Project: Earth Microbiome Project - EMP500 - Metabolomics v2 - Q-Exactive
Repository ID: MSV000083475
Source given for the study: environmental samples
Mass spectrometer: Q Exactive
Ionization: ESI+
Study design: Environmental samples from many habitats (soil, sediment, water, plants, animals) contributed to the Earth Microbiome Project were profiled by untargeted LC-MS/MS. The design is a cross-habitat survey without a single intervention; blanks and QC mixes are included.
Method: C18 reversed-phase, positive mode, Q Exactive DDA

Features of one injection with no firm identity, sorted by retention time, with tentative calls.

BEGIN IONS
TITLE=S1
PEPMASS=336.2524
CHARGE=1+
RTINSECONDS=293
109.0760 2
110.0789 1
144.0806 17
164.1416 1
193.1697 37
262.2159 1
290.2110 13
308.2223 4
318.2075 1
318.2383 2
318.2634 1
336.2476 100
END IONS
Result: Mass differences fit C2H4 to 308.2223, C2H6O to 290.2110. No formula scored well. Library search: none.

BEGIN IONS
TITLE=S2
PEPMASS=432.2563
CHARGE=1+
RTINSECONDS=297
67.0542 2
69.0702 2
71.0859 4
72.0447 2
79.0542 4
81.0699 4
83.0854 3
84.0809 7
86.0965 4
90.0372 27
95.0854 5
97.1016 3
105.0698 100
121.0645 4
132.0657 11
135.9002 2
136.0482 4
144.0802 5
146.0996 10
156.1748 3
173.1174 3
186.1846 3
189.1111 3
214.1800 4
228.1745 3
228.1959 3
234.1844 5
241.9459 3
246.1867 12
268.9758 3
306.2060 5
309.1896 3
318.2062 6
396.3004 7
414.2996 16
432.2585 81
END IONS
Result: Candidate ion formulas, none certain: C25H38NO3S+ (score 0.75, explains 80%). The first would be C25H37NO3S as [M+H]+. Assuming C25H38NO3S+: fragment formulas: 318.2062 C19H28NO3+, 306.2060 C18H28NO3+, 234.1844 C15H24NO+, 146.0996 C7H16NS+, 144.0802 C10H10N+, 132.0657 C5H10NO3+, 121.0645 C8H9O+, 105.0698 C8H9+, 95.0854 C7H11+, 90.0372 C3H8NS+, 84.0809 C5H10N+, 81.0699 C6H9+, 71.0859 C5H11+. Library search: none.

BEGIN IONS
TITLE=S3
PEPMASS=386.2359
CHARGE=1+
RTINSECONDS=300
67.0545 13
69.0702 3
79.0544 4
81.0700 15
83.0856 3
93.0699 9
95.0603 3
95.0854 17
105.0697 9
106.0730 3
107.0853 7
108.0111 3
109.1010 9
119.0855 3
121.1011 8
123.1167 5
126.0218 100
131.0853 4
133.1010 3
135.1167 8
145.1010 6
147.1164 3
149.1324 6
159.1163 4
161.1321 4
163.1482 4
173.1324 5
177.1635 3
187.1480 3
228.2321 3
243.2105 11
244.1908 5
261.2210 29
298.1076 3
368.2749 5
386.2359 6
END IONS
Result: A weak lead: FA 18:3 amide of taurine, C20H35NO4S, [M+H]+.
Annotated peaks: 386.2359 = C20H36NO4S+ (precursor); 261.2210 = C18H29O+ (loss of C2H7NO3S); 244.1908 = C13H26NO3+ (loss of C7H10OS); 243.2105 = C18H27+ (loss of C2H9NO4S); 173.1324 = C13H17+; 163.1482 = C12H19+; 159.1163 = C12H15+; 149.1324 = C11H17+; 145.1010 = C11H13+; 135.1167 = C10H15+; 126.0218 = C2H8NO3S+; 123.1167 = C9H15+; 121.1011 = C9H13+; 109.1010 = C8H13+; 107.0853 = C8H11+; 105.0697 = C8H9+; 95.0854 = C7H11+; 93.0699 = C7H9+; 81.0700 = C6H9+; 67.0545 = C5H7+

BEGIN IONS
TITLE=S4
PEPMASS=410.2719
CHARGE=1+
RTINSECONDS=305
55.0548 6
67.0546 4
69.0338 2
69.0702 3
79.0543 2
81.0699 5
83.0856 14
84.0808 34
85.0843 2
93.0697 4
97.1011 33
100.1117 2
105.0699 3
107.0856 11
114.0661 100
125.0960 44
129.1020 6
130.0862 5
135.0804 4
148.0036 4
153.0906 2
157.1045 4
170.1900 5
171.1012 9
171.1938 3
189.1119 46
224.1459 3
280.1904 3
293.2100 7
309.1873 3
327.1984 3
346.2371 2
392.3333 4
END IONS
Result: Low-mass fragments fit 171.1012 C9H15O3+, 129.1020 C6H13N2O+, 125.0960 C8H13O+, 114.0661 C4H8N3O+, 107.0856 C8H11+, 97.1011 C7H13+, 84.0808 C5H10N+, 83.0856 C6H11+, 81.0699 C6H9+. Possible markers: 84.0808 (lysine or pipecolate immonium). No formula scored well. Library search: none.

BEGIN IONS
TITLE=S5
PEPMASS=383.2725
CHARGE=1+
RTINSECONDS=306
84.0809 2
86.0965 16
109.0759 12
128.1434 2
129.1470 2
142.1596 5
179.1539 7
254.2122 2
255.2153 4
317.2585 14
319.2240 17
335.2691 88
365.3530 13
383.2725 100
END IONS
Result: Mass differences fit CH4S to 335.2691. Low-mass fragments fit 109.0759 C6H9N2+, 86.0965 C5H12N+. Possible markers: 86.0965 (leucine or isoleucine immonium). Candidate ion formulas, none certain: C21H39N2O2S+ (score 0.09, explains 68%). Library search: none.

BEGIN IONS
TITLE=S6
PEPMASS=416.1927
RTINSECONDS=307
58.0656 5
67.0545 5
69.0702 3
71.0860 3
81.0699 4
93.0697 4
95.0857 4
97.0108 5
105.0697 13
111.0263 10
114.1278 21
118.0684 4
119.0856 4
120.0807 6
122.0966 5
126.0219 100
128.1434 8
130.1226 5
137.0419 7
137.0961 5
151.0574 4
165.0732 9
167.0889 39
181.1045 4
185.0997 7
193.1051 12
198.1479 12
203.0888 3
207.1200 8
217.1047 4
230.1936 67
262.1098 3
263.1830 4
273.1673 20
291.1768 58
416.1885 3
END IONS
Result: Low-mass fragments fit 128.1434 C8H18N+, 120.0807 C8H10N+, 114.1278 C7H16N+, 105.0697 C8H9+, 67.0545 C5H7+. No formula scored well. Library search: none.

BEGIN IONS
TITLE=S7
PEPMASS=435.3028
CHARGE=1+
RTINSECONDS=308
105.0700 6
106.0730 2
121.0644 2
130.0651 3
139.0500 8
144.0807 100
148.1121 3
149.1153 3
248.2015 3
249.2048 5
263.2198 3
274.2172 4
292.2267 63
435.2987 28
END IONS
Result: Low-mass fragments fit 144.0807 C10H10N+, 139.0500 C6H7N2O2+, 105.0700 C8H9+. No formula scored well. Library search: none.

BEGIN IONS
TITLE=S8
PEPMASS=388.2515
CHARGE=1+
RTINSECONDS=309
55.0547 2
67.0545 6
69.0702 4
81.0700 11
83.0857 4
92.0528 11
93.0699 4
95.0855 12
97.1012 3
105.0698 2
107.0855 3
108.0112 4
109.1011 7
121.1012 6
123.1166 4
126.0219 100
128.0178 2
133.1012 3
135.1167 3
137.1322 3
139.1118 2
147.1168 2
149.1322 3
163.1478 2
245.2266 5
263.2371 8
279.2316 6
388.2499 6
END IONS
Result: Probably FA 18:2 amide of taurine, C20H37NO4S, as [M+H]+.
Annotated peaks: 388.2499 = C20H38NO4S+ (precursor); 279.2316 = C18H31O2+ (loss of C2H7NO2S); 263.2371 = C18H31O+ (loss of C2H7NO3S); 245.2266 = C18H29+ (loss of C2H9NO4S); 126.0219 = C2H8NO3S+; 121.1012 = C9H13+; 109.1011 = C8H13+; 95.0855 = C7H11+; 92.0528 = C3H10NS+; 81.0700 = C6H9+; 67.0545 = C5H7+
